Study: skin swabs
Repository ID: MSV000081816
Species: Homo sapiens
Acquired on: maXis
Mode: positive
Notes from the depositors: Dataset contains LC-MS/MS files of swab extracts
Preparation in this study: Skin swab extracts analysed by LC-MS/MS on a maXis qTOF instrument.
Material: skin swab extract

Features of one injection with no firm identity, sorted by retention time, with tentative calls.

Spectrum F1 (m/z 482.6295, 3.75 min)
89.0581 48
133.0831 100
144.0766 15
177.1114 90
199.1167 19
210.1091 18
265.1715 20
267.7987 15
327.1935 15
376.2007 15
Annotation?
Small ions: 89.0581 C4H9O2+. Possible markers: 89.0581 (polyethylene glycol unit).

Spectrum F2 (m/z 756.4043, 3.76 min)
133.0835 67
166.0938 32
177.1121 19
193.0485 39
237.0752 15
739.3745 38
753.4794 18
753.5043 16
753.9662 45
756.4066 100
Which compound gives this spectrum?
Losses from the precursor: NH3 to 739.3745. Tentative composition C34H62NO17+. This scan alone may not settle the call.

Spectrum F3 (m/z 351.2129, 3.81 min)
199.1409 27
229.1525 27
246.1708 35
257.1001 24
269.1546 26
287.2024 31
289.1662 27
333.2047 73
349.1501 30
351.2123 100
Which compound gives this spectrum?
Losses from the precursor: H2O to 333.2047. Ion formula C20H31O5+; adduct and structure open. This scan alone may not settle the call. Some main peaks are unassigned, so the spectrum may be mixed.

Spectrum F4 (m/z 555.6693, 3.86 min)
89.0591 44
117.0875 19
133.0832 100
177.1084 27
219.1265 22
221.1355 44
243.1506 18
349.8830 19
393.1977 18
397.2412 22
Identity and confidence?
Small ions: 89.0591 C4H9O2+. Possible markers: 89.0591 (polyethylene glycol unit).

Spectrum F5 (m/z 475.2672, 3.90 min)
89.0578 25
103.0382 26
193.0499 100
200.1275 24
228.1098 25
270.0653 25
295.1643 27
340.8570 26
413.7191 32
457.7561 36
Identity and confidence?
Small ions: 103.0382 C4H7O3+, 89.0578 C4H9O2+. Possible markers: 89.0578 (polyethylene glycol unit).

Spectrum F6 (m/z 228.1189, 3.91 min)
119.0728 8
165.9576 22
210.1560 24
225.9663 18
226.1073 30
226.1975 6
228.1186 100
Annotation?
Tentative composition C9H19NNaO4+. Another ion of the same compound would help confirm this.

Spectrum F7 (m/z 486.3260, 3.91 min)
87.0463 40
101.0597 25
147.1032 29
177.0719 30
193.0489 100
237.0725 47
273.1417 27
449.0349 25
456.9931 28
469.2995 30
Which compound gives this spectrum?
Losses from the precursor: NH3 to 469.2995. Tentative composition C22H48NO10+. This spectrum alone may not be enough to confirm it. Some main peaks are unassigned, so the spectrum may be mixed.

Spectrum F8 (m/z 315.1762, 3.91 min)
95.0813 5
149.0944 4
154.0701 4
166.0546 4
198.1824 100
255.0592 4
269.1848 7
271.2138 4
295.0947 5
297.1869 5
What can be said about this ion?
Tentative composition C14H28NaO6+. Another ion of the same compound would help confirm this.

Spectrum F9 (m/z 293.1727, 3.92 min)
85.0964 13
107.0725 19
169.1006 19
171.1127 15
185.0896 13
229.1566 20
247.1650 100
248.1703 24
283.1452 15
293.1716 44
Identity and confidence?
Losses from the precursor: CH2O2 to 247.1650, CH2O2 + H2O to 229.1566. Tentative composition C17H25O4+. This scan alone may not settle the call. Some main peaks are unassigned, so the spectrum may be mixed.

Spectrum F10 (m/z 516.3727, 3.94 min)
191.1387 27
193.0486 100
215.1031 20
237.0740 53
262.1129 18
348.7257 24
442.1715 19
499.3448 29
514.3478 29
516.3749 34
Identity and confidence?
Losses from the precursor: NH3 to 499.3448.

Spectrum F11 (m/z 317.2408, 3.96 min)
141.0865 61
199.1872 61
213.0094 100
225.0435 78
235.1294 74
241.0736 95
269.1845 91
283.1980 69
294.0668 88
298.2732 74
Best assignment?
Tentative composition C16H33N2O4+. This scan alone may not settle the call.

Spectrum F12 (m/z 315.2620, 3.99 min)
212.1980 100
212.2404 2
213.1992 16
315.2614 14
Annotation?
Ion formula C17H35N2O3+; adduct and structure open. This scan alone may not settle the call. Some main peaks are unassigned, so the spectrum may be mixed.

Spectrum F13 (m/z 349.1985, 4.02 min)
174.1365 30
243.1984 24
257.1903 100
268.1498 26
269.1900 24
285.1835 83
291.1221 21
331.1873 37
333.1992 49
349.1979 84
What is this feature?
Losses from the precursor: H2O to 331.1873, CH2O2 + H2O to 285.1835. Assigned ions: 331.1873 C20H27O4+, 285.1835 C19H25O2+, 257.1903 C18H25O+. Tentative composition C20H29O5+.

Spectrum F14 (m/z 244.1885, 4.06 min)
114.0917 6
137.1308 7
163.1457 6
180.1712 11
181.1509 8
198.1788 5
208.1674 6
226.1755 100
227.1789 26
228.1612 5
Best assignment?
Losses from the precursor: CH2O2 + H2O to 180.1712. Ion formula C13H26NO3+; adduct and structure open. This scan alone may not settle the call.

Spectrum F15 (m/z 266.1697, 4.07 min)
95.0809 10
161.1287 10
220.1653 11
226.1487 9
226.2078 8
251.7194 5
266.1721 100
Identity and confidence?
Losses from the precursor: CH2O2 to 220.1653. Ion formula C13H25NNaO3+; adduct and structure open. Another ion of the same compound would help confirm this.
